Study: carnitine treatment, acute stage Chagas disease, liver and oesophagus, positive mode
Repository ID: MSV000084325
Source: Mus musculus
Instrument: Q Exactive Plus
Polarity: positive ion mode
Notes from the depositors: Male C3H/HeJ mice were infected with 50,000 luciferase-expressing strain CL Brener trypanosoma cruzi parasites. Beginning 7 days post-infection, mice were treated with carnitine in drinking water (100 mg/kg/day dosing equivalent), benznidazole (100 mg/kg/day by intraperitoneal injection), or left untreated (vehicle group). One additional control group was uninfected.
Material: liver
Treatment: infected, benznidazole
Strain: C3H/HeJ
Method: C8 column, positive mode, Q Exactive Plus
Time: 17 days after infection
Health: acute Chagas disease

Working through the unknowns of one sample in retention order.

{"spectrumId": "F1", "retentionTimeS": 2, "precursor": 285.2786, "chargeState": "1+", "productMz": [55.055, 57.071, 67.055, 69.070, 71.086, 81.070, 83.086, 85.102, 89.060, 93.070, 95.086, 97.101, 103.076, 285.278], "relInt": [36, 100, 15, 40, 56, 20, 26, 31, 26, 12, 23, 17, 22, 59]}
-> [M+H]+ of C18H36O2; a weak lead is stearic acid, CCCCCCCCCCCCCCCCCC(=O)O or something close to it. Confidence 0.51.
Possible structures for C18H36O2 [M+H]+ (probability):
stearic acid, CCCCCCCCCCCCCCCCCC(=O)O (51%)
ethyl hexadecanoate, CCCCCCCCCCCCCCCC(=O)OCC (6%)
not listed (43%)
Peaks:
55.055 C4H7+
57.071 C4H9+
67.055 C5H7+
69.070 C5H9+
71.086 C5H11+
81.070 C6H9+
83.086 C6H11+
85.102 C6H13+
93.070 C7H9+
95.086 C7H11+
97.101 C7H13+
103.076 C5H11O2+
285.278 C18H37O2+ precursor

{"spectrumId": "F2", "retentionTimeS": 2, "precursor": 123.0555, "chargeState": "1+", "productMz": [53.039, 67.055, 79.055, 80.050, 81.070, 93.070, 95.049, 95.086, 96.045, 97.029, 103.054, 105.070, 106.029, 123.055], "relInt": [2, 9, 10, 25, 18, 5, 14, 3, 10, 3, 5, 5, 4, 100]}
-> [M+H]+ of C6H6N2O, probably Nicotinamide, NC(=O)c1cccnc1.

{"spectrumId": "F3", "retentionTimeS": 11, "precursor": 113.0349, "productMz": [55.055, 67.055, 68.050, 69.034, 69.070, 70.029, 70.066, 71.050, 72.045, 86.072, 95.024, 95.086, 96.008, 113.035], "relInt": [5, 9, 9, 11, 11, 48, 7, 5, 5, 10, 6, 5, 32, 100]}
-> [M+H]+ of C4H4N2O2, probably Uracil, O=c1cc[nH]c(=O)[nH]1. Likely class: Diazines. Confidence 0.71.
Possible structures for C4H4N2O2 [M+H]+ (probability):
Uracil, O=c1cc[nH]c(=O)[nH]1 (71%)
not listed (29%)
Peaks:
70.029 C3H4NO+ (loss of HNCO)
95.024 C4H3N2O+ (loss of H2O)
96.008 C4H2NO2+ (loss of NH3)
113.035 C4H5N2O2+ precursor

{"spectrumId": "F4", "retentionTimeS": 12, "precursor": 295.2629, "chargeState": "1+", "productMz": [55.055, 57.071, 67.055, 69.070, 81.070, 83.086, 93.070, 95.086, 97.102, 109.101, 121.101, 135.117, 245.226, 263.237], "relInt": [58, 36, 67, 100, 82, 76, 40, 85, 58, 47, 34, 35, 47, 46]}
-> A weak lead: FA 18:1;O methyl ester, C19H36O3, [M+H-H2O]+. Confidence 0.66.
Peaks:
55.055 C4H7+
57.071 C4H9+
67.055 C5H7+
69.070 C5H9+
81.070 C6H9+
83.086 C6H11+
93.070 C7H9+
95.086 C7H11+
97.102 C7H13+
109.101 C8H13+
121.101 C9H13+
135.117 C10H15+
245.226 C18H29+ (loss of CH6O2)
263.237 C18H31O+ (loss of CH4O)

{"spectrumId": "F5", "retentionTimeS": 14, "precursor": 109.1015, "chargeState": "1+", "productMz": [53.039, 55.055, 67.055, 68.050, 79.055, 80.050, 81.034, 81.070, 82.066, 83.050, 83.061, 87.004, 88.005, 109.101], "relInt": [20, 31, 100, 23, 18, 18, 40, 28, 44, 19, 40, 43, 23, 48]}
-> The ion is C8H13+. A better scan would help confirm this.

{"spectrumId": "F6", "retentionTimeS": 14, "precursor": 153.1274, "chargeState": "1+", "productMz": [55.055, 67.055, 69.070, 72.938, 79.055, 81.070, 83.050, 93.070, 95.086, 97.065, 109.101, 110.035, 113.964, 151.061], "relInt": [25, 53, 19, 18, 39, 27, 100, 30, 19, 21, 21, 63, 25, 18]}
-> Ion C10H17O+, likely [M+H]+ of C10H16O; structure open. Confidence 0.83.
Possible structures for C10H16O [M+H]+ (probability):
2,4-Decadienal, CCCCCC=CC=CC=O (31%)
dec-1-en-4-yn-3-ol, C=CC(O)C#CCCCCC (4%)
not listed (65%)
Peaks:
55.055 C4H7+ (loss of C6H10O)
67.055 C5H7+ (loss of C5H10O)
69.070 C5H9+ (loss of C5H8O)
79.055 C6H7+ (loss of C4H10O)
81.070 C6H9+ (loss of C4H8O)
83.050 C5H7O+ (loss of C5H10)
93.070 C7H9+ (loss of C3H8O)
95.086 C7H11+ (loss of C3H6O)
97.065 C6H9O+ (loss of C4H8)
109.101 C8H13+ (loss of C2H4O)

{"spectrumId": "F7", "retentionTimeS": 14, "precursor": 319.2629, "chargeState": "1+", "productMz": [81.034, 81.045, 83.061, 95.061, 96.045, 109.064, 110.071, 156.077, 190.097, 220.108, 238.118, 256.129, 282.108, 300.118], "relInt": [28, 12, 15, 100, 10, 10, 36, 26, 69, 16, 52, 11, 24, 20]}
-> The ion is C21H35O2+. A better scan would help confirm this. Some main peaks are unassigned, so the spectrum may be mixed.

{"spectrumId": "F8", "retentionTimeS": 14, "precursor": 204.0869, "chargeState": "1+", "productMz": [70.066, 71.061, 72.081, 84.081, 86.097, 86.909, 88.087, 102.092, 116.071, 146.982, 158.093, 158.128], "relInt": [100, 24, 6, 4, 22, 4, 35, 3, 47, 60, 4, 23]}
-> The ion is C8H14NO5+. A better scan would help confirm this. Confidence 0.95.
Possible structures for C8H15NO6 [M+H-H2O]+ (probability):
N-Acetyl-glucopyranosylamine, CC(=O)NC1OC(CO)C(O)C(O)C1O (8%)
N-acetylglucosamine, CC(=O)NC1C(O)OC(CO)C(O)C1O (3%)
not listed (89%)
Peaks:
70.066 C4H8N+
72.081 C4H10N+
84.081 C5H10N+
86.097 C5H12N+
116.071 C5H10NO2+ (loss of C3H4O3)

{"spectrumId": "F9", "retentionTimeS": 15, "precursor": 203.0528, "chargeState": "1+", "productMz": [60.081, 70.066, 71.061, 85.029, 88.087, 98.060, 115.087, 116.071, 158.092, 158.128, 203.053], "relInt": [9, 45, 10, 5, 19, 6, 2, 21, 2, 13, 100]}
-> By mass alone: 71.061 C3H7N2+.

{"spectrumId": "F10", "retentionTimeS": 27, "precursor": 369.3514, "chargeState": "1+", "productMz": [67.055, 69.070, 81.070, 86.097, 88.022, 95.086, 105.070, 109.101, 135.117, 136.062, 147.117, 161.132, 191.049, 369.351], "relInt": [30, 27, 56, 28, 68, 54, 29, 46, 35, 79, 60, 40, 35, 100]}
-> By mass alone: 161.132 C12H17+, 147.117 C11H15+, 135.117 C10H15+, 109.101 C8H13+, 105.070 C8H9+, 95.086 C7H11+, 86.097 C5H12N+, 81.070 C6H9+, 69.070 C5H9+, 67.055 C5H7+. Possible markers: 86.097 (leucine or isoleucine immonium).

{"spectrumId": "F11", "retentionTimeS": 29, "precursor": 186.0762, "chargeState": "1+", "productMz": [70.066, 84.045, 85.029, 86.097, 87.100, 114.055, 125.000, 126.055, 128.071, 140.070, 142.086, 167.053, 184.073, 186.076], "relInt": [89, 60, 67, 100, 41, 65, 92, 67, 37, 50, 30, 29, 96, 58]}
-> Precursor loses CO2 to 142.086, CH2O2 to 140.070, C2H4O2 to 126.055. By mass alone: 114.055 C5H8NO2+, 85.029 C4H5O2+, 84.045 C4H6NO+, 70.066 C4H8N+. Possible markers: 84.045 (glutamate or glutamine fragment), 70.066 (proline immonium).

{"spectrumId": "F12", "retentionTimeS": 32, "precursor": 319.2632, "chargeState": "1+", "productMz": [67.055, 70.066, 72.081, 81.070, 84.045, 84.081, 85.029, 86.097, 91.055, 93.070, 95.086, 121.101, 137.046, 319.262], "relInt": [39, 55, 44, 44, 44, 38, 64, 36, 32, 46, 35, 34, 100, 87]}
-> By mass alone: 121.101 C9H13+, 95.086 C7H11+, 93.070 C7H9+, 91.055 C7H7+, 86.097 C5H12N+, 85.029 C4H5O2+, 84.081 C5H10N+, 84.045 C4H6NO+, 81.070 C6H9+, 72.081 C4H10N+, 70.066 C4H8N+, 67.055 C5H7+. Possible markers: 91.055 (benzyl or tropylium), 86.097 (leucine or isoleucine immonium), 84.081 (lysine or pipecolate immonium).

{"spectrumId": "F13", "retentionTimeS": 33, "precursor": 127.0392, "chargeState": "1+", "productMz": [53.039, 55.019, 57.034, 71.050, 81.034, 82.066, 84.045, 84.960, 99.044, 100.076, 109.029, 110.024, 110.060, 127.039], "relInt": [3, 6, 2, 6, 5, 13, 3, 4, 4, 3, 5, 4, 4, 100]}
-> Best ion formula, uncertain: C6H7O3+.

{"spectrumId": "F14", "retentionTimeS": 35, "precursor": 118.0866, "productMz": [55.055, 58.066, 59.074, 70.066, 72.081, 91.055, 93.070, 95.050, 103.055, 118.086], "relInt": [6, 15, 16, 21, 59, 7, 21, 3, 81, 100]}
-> The ion is C5H12NO2+. Likely class: Carboxylic acids and derivatives. Confidence 1.00.
Peaks:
55.055 C4H7+ (loss of CH5NO2)
58.066 C3H8N+ (loss of C2H4O2)
70.066 C4H8N+ (loss of CH4O2)
72.081 C4H10N+ (loss of CH2O2)
118.086 C5H12NO2+ precursor

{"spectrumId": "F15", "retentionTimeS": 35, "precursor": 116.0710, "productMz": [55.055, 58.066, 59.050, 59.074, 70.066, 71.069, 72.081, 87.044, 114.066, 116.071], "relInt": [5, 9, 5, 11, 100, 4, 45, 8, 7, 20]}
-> [M+H]+ of C5H9NO2; best candidate, uncertain: Proline, O=C(O)C1CCCN1. Confidence 0.68.
Possible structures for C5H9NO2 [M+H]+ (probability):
Proline, O=C(O)C1CCCN1 (68%)
2-imino-3-methylbutanoic acid, CC(C)C(=N)C(=O)O (4%)
2-(prop-1-enylamino)acetic acid, CC=CNCC(=O)O (3%)
not listed (25%)
Peaks:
55.055 C4H7+ (loss of CH3NO2)
58.066 C3H8N+ (loss of C2H2O2)
59.050 C3H7O+ (loss of C2H3NO)
70.066 C4H8N+ (loss of CH2O2)
72.081 C4H10N+ (loss of CO2)
87.044 C4H7O2+ (loss of CH3N)
116.071 C5H10NO2+ precursor

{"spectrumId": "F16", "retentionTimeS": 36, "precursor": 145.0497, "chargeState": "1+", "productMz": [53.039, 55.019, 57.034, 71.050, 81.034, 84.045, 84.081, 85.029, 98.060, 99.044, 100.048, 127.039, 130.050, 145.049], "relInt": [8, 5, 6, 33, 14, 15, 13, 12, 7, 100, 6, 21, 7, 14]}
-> Precursor loses H2O to 127.039, CH2O2 to 99.044, CH2O2 + H2O to 81.034, C2H2O3 to 71.050. By mass alone: 99.044 C5H7O2+, 85.029 C4H5O2+, 84.045 C4H6NO+, 81.034 C5H5O+, 71.050 C4H7O+, 57.034 C3H5O+, 55.019 C3H3O+, 53.039 C4H5+. Possible markers: 84.045 (glutamate or glutamine fragment).

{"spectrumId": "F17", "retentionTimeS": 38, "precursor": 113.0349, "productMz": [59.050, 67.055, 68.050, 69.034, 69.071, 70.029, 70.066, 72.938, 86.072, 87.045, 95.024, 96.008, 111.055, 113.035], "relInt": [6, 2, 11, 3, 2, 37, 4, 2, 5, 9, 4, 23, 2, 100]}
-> [M+H]+ of C4H4N2O2; best candidate, uncertain: Uracil, O=c1cc[nH]c(=O)[nH]1. Confidence 0.56.
Possible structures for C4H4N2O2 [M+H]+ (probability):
Uracil, O=c1cc[nH]c(=O)[nH]1 (56%)
not listed (44%)
Peaks:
70.029 C3H4NO+ (loss of HNCO)
95.024 C4H3N2O+ (loss of H2O)
96.008 C4H2NO2+ (loss of NH3)
113.035 C4H5N2O2+ precursor

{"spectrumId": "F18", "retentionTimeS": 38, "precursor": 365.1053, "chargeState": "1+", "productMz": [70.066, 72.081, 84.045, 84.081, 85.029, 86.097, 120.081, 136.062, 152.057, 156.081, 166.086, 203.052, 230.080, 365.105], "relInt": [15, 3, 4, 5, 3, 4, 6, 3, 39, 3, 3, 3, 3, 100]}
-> By mass alone: 156.081 C11H10N+, 120.081 C8H10N+, 86.097 C5H12N+, 85.029 C4H5O2+, 84.081 C5H10N+, 84.045 C4H6NO+, 72.081 C4H10N+, 70.066 C4H8N+. Possible markers: 70.066 (proline immonium).

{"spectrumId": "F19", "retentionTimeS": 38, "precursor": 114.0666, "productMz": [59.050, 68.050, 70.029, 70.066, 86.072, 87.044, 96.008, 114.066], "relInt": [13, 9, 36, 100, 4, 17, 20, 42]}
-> Best ion formula, uncertain: C4H8N3O+.

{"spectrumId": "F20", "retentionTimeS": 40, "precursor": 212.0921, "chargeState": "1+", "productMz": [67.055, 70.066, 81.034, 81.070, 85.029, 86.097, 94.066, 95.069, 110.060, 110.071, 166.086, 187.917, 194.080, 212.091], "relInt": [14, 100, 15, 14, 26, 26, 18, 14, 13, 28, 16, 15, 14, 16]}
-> Best ion formula, uncertain: C10H14NO4+. Confidence 0.80.
Peaks:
67.055 C5H7+
70.066 C4H8N+
81.034 C5H5O+
81.070 C6H9+
85.029 C4H5O2+
94.066 C6H8N+
110.060 C6H8NO+
166.086 C9H12NO2+ (loss of CH2O2)
212.091 C10H14NO4+ precursor

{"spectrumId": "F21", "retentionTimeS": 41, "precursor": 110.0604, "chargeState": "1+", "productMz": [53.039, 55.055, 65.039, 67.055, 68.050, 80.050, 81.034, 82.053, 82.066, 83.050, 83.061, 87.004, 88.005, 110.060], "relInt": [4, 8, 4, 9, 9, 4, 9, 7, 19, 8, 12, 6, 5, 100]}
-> The ion is C6H8NO+. A better scan would help confirm this. Confidence 0.98.
Peaks:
53.039 C4H5+ (loss of C2H3NO)
55.055 C4H7+ (loss of C2HNO)
65.039 C5H5+ (loss of CH3NO)
67.055 C5H7+ (loss of HNCO)
68.050 C4H6N+ (loss of C2H2O)
80.050 C5H6N+ (loss of CH2O)
81.034 C5H5O+ (loss of CH3N)
82.066 C5H8N+ (loss of CO)
83.050 C5H7O+ (loss of HCN)
110.060 C6H8NO+ precursor

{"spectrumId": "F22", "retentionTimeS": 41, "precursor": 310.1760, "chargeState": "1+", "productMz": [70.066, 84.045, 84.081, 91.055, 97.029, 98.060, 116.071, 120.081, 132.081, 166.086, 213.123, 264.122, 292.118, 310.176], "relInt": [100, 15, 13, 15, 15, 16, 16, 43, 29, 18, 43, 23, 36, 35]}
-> [M+H]+ of C15H23N3O4; a weak lead is Pro-Pro-Pro, O=C(O)C1CCCN1C(=O)C1CCCN1C(=O)C1CCCN1 or something close to it. Confidence 0.68.
Possible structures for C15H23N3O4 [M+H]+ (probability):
Pro-Pro-Pro, O=C(O)C1CCCN1C(=O)C1CCCN1C(=O)C1CCCN1 (68%)
not listed (32%)
Peaks:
70.066 C4H8N+
84.045 C4H6NO+
84.081 C5H10N+
91.055 C7H7+
97.029 C5H5O2+
98.060 C5H8NO+
116.071 C5H10NO2+
120.081 C8H10N+
132.081 C9H10N+
166.086 C9H12NO2+
213.123 C10H17N2O3+ (loss of C5H7NO)
264.122 C14H18NO4+ (loss of CH6N2)
310.176 C15H24N3O4+ precursor

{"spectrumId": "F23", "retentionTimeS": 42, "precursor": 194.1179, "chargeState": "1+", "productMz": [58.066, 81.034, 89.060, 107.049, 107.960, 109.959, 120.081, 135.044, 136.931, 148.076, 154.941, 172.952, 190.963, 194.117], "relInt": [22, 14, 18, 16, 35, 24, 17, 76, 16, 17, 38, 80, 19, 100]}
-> Ion C11H16NO2+, likely [M+H]+ of C11H15NO2; structure open. Confidence 0.80.
Peaks:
58.066 C3H8N+
81.034 C5H5O+
107.049 C7H7O+ (loss of C4H9NO)
120.081 C8H10N+ (loss of C3H6O2)
135.044 C8H7O2+ (loss of C3H9N)
148.076 C9H10NO+ (loss of C2H6O)
194.117 C11H16NO2+ precursor

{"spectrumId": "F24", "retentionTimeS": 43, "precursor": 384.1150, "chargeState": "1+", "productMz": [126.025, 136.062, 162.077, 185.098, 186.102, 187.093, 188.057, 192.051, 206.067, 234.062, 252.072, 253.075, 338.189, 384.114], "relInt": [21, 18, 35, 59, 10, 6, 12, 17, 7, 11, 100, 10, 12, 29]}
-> [M+H]+ of C14H17N5O8, probably S-N6-succinyladenosine, O=C(O)CC(Nc1ncnc2c1ncn2C1OC(CO)C(O)C1O)C(=O)O. Confidence 0.75.
Possible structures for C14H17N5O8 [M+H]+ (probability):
S-N6-succinyladenosine, O=C(O)CC(Nc1ncnc2c1ncn2C1OC(CO)C(O)C1O)C(=O)O (75%)
not listed (25%)
Peaks:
136.062 C5H6N5+ protonated adenine
384.114 C14H18N5O8+ precursor

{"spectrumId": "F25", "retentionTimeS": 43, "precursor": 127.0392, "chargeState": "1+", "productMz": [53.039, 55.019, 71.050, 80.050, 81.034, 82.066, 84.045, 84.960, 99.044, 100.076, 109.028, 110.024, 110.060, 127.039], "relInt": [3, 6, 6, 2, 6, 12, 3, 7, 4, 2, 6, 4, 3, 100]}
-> Best ion formula, uncertain: C6H7O3+. Confidence 0.90.
Peaks:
53.039 C4H5+ (loss of C2H2O3)
55.019 C3H3O+ (loss of C3H4O2)
71.050 C4H7O+ (loss of C2O2)
81.034 C5H5O+ (loss of CH2O2)
99.044 C5H7O2+ (loss of CO)
109.028 C6H5O2+ (loss of H2O)
127.039 C6H7O3+ precursor

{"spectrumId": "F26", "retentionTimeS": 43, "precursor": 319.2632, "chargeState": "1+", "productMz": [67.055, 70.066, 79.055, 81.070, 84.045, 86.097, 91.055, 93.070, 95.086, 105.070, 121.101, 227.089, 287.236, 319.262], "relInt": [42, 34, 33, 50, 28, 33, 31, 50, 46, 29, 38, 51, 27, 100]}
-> By mass alone: 121.101 C9H13+, 105.070 C8H9+, 95.086 C7H11+, 93.070 C7H9+, 91.055 C7H7+, 86.097 C5H12N+, 84.045 C4H6NO+, 81.070 C6H9+, 79.055 C6H7+, 70.066 C4H8N+, 67.055 C5H7+. Possible markers: 91.055 (benzyl or tropylium), 86.097 (leucine or isoleucine immonium), 84.045 (glutamate or glutamine fragment).

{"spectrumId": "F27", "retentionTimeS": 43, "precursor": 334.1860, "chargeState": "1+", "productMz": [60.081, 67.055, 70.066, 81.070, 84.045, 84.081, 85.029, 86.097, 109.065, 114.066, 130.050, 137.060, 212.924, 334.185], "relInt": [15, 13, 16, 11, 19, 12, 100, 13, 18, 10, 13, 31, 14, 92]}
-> Probably CAR 8:1;O3, C15H27NO7, as [M+H]+. Confidence 0.81.
Peaks:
60.081 C3H10N+
67.055 C5H7+
70.066 C4H8N+
81.070 C6H9+
84.045 C4H6NO+
84.081 C5H10N+
85.029 C4H5O2+
86.097 C5H12N+
109.065 C7H9O+
130.050 C5H8NO3+
137.060 C8H9O2+
334.185 C15H28NO7+ precursor

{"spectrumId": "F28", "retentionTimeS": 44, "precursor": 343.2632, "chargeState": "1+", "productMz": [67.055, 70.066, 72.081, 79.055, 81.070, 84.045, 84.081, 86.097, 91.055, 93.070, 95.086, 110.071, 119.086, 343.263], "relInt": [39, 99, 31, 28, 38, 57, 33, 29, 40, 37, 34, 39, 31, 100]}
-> By mass alone: 119.086 C9H11+, 110.071 C5H8N3+, 95.086 C7H11+, 93.070 C7H9+, 91.055 C7H7+, 86.097 C5H12N+, 84.081 C5H10N+, 84.045 C4H6NO+, 81.070 C6H9+, 79.055 C6H7+, 72.081 C4H10N+, 70.066 C4H8N+, 67.055 C5H7+. Possible markers: 110.071 (histidine immonium), 91.055 (benzyl or tropylium), 86.097 (leucine or isoleucine immonium).

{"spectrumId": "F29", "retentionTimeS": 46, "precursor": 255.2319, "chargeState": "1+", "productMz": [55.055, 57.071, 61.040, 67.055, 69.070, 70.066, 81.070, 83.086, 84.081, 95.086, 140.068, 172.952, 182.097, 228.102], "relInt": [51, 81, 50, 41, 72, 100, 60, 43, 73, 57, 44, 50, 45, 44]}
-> By mass alone: 95.086 C7H11+, 83.086 C6H11+, 81.070 C6H9+, 69.070 C5H9+, 67.055 C5H7+, 57.071 C4H9+, 55.055 C4H7+.
